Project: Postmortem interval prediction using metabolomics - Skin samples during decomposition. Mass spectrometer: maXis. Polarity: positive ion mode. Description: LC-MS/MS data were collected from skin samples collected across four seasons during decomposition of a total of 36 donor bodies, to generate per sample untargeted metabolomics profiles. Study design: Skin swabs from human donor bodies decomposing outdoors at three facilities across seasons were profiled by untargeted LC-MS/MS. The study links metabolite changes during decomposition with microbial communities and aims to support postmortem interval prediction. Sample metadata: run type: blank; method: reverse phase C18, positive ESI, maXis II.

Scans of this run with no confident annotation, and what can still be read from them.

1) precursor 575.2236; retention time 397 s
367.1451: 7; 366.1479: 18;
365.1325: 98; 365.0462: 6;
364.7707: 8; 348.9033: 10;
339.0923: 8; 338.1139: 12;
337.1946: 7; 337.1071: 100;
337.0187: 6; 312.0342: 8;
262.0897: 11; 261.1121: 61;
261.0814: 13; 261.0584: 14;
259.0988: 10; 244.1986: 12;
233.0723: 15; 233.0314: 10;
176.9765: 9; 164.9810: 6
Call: Ion C31H36NaO9+, likely [M+Na]+ of C31H36O9; structure open. Estimated probability 0.73.
Assigned peaks: 233.0314 = C8H9O8+ | 259.0988 = C15H15O4+ | 365.1325 = C20H22NaO5+

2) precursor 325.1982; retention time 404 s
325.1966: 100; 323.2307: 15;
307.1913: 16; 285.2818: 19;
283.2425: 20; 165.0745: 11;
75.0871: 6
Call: The ion is C16H30NaO5+. Another ion of the same compound would help confirm this.

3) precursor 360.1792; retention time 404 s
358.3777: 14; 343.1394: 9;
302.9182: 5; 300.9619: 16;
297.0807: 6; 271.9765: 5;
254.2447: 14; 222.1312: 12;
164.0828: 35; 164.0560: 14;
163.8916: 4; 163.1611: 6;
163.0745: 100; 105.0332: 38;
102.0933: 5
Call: [M+NH4]+ of C20H22O5; a weak lead is Di(propylene glycol) dibenzoate, CC(COCC(C)OC(=O)c1ccccc1)OC(=O)c1ccccc1 or something close to it. Class: Benzene and substituted derivatives. Estimated probability 0.65.
Assigned peaks: 105.0332 = C7H5O+ | 163.0745 = C10H11O2+ | 164.0560 = C5H10NO5+
Candidates for C20H22O5 [M+NH4]+, with the chance of each: Di(propylene glycol) dibenzoate, CC(COCC(C)OC(=O)c1ccccc1)OC(=O)c1ccccc1, p=15% | 2-(2-benzoyloxypropoxy)propyl benzoate, CC(COC(=O)c1ccccc1)OCC(C)OC(=O)c1ccccc1, p=13% | 3-(3-benzoyloxypropoxy)propyl benzoate, O=C(OCCCOCCCOC(=O)c1ccccc1)c1ccccc1, p=8% | 2-(1-benzoyloxypropan-2-yloxy)propyl benzoate, CC(COC(=O)c1ccccc1)OC(C)COC(=O)c1ccccc1, p=7% | other, p=57%
